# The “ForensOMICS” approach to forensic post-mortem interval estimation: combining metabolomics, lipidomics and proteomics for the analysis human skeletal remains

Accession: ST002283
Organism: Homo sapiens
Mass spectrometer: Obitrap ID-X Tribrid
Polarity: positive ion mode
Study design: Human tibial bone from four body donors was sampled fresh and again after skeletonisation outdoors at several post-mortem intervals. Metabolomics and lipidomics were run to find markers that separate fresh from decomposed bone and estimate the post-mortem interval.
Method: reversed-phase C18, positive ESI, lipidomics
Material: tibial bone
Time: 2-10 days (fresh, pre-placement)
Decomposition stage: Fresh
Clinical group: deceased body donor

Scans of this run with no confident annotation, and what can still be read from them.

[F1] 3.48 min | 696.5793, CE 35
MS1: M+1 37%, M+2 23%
strong (>30%): 353.2698 [C21H37O4+] 615.4999 [C39H67O5+ (loss of C2H11NO2)]
medium (5-30%): 81.8798 86.9888 87.0443 [C4H7O2+] 89.0598 93.0700 [C7H9+] 94.1013 95.0855 [C7H11+] 133.0861 147.0192 191.7700 194.1971 279.2330 [C18H31O2+] 337.2749 [C21H37O3+] 339.2913 [C24H37N+•] 513.3677
Assignment: Likely formula C41H74O7 ([M+NH4]+, ion C41H78NO7+).

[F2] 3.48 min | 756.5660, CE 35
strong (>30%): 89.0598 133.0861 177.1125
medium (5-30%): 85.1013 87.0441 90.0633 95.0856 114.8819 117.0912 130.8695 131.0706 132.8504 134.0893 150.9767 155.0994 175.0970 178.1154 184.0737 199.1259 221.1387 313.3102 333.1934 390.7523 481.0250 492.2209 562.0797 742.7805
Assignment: By mass alone: 131.0706 C6H11O3+, 117.0912 C6H13O2+, 95.0856 C7H11+, 89.0598 C4H9O2+, 87.0441 C4H7O2+, 85.1013 C6H13+. Often a marker: 89.0598 (polyethylene glycol unit); isomers are possible. Ranked ion formulas (unconfirmed): C42H78NO10+, score 0.11. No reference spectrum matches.

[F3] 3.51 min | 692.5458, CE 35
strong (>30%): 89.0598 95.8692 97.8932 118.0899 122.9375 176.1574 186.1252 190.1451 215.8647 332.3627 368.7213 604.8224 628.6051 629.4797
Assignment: Ion formula probably C41H74NO7+. This scan alone may not settle the call. The spectrum may be mixed.

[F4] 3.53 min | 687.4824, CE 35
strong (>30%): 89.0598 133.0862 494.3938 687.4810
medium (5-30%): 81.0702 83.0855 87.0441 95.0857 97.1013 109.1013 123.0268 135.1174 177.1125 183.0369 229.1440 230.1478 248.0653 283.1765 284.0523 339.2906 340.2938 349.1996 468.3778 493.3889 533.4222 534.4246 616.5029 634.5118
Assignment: By mass alone: 135.1174 C10H15+, 109.1013 C8H13+, 97.1013 C7H13+, 95.0857 C7H11+, 89.0598 C4H9O2+, 87.0441 C4H7O2+, 83.0855 C6H11+, 81.0702 C6H9+. Often a marker: 89.0598 (polyethylene glycol unit); isomers are possible. No formula scored well. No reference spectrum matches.

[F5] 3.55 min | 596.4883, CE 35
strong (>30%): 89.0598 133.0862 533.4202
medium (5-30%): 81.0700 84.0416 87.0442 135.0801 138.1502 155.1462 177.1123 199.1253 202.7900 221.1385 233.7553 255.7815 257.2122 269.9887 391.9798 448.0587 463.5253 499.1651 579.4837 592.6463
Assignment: By mass alone: 89.0598 C4H9O2+, 87.0442 C4H7O2+, 81.0700 C6H9+. Often a marker: 89.0598 (polyethylene glycol unit); isomers are possible. No formula scored well. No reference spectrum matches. The spectrum may be mixed.

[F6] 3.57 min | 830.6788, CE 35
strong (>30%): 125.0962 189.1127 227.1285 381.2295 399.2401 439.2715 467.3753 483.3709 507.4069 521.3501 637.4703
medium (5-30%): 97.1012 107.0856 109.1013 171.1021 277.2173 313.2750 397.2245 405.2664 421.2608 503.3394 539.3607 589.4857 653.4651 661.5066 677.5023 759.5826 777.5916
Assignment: By mass alone: 171.1021 C9H15O3+, 125.0962 C8H13O+, 109.1013 C8H13+, 107.0856 C8H11+, 97.1012 C7H13+. No formula scored well. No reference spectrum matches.

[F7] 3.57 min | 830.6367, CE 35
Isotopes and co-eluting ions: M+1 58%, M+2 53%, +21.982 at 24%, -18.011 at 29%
strong (>30%): 125.0963 [C8H13O+] 189.1125 [C9H17O4+] 227.1284 [C12H19O4+] 381.2289 [C21H33O6+] 399.2394 [C21H35O7+] 439.2706 [C24H39O7+] 467.3745 [C28H51O5+] 483.3698 [C28H51O6+] 507.4061 [C31H55O5+] 637.4691
medium (5-30%): 95.0856 [C7H11+] 97.1013 [C7H13+] 107.0857 [C8H11+] 109.1013 [C8H13+] 173.1176 [C9H17O3+] 277.2169 [C18H29O2+] 313.2744 [C19H37O3+] 397.2244 [C24H31NO4+•] 405.2652 [C24H37O5+] 421.2603 [C24H37O6+] 521.3489 539.3586 589.4835 607.4947 [C37H67O6+] 653.4632 661.5041 677.5001 777.5872 [C46H81O9+ (loss of 2 H2O + NH3)]
Assignment: Ion formula probably C46H88NO11+.

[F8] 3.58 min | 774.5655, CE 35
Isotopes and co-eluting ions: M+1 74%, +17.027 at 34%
strong (>30%): 184.0739 [C5H15NO4P+]
medium (5-30%): 86.0965 [C5H12N+] 125.0001 [C2H6O4P+] 756.5581 774.5648 [precursor]
Assignment: Probably PC 34:2;O, C42H80NO9P, as [M+H]+.

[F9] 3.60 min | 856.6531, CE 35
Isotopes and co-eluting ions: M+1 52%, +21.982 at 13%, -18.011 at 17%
strong (>30%): 125.0963 [C8H13O+] 189.1125 [C9H17O4+] 227.1284 [C12H19O4+] 399.2400 [C24H33NO4+•] 439.2710 [C24H39O7+] 491.3755 [C30H51O5+] 493.3909 [C30H53O5+] 509.3860 [C30H53O6+] 521.3499 533.4224 [C33H57O5+] 663.4863 703.5182
medium (5-30%): 93.0699 [C7H9+] 95.0856 [C7H11+] 97.1012 [C7H13+] 109.1012 [C8H13+] 135.1170 [C10H15+] 171.1018 [C9H15O3+] 277.2173 [C18H29O2+] 295.2281 [C18H31O3+] 339.2908 [C21H39O3+] 421.2607 [C27H35NO3+•] 539.3610 615.5014 679.4823 687.5240 785.5959 [C48H81O8+ (loss of H9NO3)] 803.6078
Assignment: Ion formula probably C48H90NO11+.

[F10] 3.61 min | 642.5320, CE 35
strong (>30%): 89.0598 95.0857 [C7H11+] 133.0861 177.1125 453.3610 589.4827 [C37H65O5+ (loss of 2 H2O + NH3)]
medium (5-30%): 85.1012 [C6H13+] 86.0344 87.0442 [C4H7O2+] 103.0390 [C4H7O3+] 109.1013 [C8H13+] 111.9319 227.1276 [C12H19O4+] 236.2971 241.2162 [C15H29O2+] 290.0702 310.3861 313.2744 [C19H37O3+] 364.3988 369.2290 467.3751 [C28H51O5+] 479.3728
Assignment: Likely formula C37H68O7 ([M+NH4]+, ion C37H72NO7+).
Chance of each structure for C37H68O7 [M+NH4]+: CCCCCCCCCCCCC(O)C1CCC(C(O)CCCCCCC(O)CCCCCC2CC(CC(C)=O)C(=O)O2)O1 (7%) | CCCCCCC(O)CCCC(O)C1CCC(C2CCC(C(O)CCCCCCCCCCCCC3CC(C)OC3=O)O2)O1 (5%) | CCCCCCCCCCCCCCC(O)C1CCC(C(O)CCCCC(O)CCCCCC2CC(CC(C)=O)C(=O)O2)O1 (4%) | annoglacin B, CCCCCCCCCCCCC(O)C1CCC(C(O)CCCCC(O)CCCCCCCC(O)CC2=CC(C)OC2=O)O1 (4%) | Squamoxinone, CCCCCCCCCCCCC(O)C1CCC(C(O)CCCCCC(O)CCCCCCC2CC(CC(C)=O)C(=O)O2)O1 (3%) | none of these (77%)

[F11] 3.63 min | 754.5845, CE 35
strong (>30%): 89.0597 133.0860 177.1122
medium (5-30%): 87.0442 [C4H7O2+] 89.0623 95.0671 126.8535 134.0889 134.9731 310.3770 737.8395
Assignment: Ion formula probably C43H80NO9+. The spectrum may be mixed.

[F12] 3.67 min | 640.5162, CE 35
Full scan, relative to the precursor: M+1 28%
strong (>30%): 81.0699 [C6H9+] 89.0597 133.0860 311.2587 [C19H35O3+] 465.3590 [C28H49O5+] 505.3903 587.4687 [C37H63O5+ (loss of 2 H2O + NH3)]
medium (5-30%): 79.0542 [C6H7+] 83.0855 [C6H11+] 85.1012 [C6H13+] 87.0440 [C4H7O2+] 93.0699 [C7H9+] 95.0856 [C7H11+] 97.1012 [C7H13+] 107.0859 [C8H11+] 109.1014 [C8H13+] 121.1013 [C9H13+] 149.1327 [C11H17+] 151.1124 [C10H15O+] 177.1124 227.1281 [C12H19O4+] 229.1437 [C12H21O4+] 237.2226 277.2172 [C18H29O2+] 293.2112 [C18H29O3+] 351.2546 [C21H35O4+] 605.4736 623.5105 [C37H69NO6+•]
Assignment: Ion formula probably C37H70NO7+.

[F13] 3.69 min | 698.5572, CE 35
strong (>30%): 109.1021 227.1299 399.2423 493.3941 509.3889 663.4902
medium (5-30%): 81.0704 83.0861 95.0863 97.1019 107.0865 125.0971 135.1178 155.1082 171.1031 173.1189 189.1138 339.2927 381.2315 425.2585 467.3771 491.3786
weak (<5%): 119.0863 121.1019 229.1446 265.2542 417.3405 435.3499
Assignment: By mass alone: 97.1019 C7H13+, 83.0861 C6H11+, 81.0704 C6H9+. No formula scored well. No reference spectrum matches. The spectrum may be mixed.

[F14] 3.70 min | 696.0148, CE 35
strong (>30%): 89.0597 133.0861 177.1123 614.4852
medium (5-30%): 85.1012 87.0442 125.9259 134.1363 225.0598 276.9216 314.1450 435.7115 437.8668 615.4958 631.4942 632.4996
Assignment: By mass alone: 89.0597 C4H9O2+, 87.0442 C4H7O2+, 85.1012 C6H13+. Often a marker: 89.0597 (polyethylene glycol unit); isomers are possible. No formula scored well. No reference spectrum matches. The spectrum may be mixed.

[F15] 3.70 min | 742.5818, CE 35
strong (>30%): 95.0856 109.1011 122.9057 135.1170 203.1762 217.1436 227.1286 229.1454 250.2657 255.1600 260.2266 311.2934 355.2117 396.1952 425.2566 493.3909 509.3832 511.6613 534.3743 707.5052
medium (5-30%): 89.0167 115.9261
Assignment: By mass alone: 135.1170 C10H15+, 109.1011 C8H13+, 95.0856 C7H11+. No formula scored well. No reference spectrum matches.

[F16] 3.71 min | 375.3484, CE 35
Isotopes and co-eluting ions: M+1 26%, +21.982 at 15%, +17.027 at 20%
strong (>30%): 71.0856 [C5H11+] 85.1013 [C6H13+]
medium (5-30%): 66.9315 98.0986 124.9681 140.1730 311.2566
Assignment: Ion formula probably C22H47O4+.

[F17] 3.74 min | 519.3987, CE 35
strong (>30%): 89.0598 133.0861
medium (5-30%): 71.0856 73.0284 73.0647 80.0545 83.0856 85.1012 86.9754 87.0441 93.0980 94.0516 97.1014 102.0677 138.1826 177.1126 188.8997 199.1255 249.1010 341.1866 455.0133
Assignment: By mass alone: 97.1014 C7H13+, 89.0598 C4H9O2+, 87.0441 C4H7O2+, 85.1012 C6H13+, 83.0856 C6H11+, 73.0647 C4H9O+, 73.0284 C3H5O2+, 71.0856 C5H11+. Often a marker: 89.0598 (polyethylene glycol unit); isomers are possible. No formula scored well. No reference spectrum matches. The spectrum may be mixed.

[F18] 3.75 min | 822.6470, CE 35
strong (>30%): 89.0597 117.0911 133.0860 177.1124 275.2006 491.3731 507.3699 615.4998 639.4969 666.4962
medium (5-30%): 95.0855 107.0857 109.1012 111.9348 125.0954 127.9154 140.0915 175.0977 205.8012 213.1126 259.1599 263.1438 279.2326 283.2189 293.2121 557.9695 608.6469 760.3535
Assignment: By mass alone: 117.0911 C6H13O2+, 109.1012 C8H13+, 107.0857 C8H11+, 95.0855 C7H11+, 89.0597 C4H9O2+. Often a marker: 89.0597 (polyethylene glycol unit); isomers are possible. No formula scored well. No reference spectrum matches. The spectrum may be mixed.

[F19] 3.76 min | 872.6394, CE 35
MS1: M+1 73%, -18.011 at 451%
strong (>30%): 93.0700 [C7H9+] 95.0856 [C7H11+] 97.1012 [C7H13+] 107.0856 [C8H11+] 109.1013 [C8H13+] 121.1012 [C9H13+] 139.9389 148.8972 155.1620 188.9487 221.8428 227.1283 [C12H19O4+] 250.0092 293.2108 [C18H29O3+] 321.7277 493.3897 [C30H53O5+] 509.3828 [C30H53O6+] 530.9916 559.9493
medium (5-30%): 94.9190 108.9068
Assignment: Ion formula probably C48H91NO10P+.
